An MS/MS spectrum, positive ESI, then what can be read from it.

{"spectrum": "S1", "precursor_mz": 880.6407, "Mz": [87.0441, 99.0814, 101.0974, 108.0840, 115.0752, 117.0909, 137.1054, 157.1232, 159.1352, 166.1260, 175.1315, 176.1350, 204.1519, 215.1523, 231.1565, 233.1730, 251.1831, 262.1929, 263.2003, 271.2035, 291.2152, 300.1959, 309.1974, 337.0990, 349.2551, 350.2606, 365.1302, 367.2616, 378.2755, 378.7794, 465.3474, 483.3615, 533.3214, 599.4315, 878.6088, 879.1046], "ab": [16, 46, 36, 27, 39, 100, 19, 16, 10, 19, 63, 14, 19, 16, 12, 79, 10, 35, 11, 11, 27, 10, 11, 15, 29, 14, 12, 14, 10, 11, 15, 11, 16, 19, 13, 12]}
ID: Low-mass fragments fit 117.0909 C6H13O2+, 115.0752 C6H11O2+, 87.0441 C4H7O2+. No formula scored well. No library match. RT 9.3 min.

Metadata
Source: Homo sapiens
Acquired on: maXis
Study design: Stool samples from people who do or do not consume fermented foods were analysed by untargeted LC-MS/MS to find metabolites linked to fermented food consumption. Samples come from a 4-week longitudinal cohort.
This injection: material: feces
Data set: Danone fermentation study
Repository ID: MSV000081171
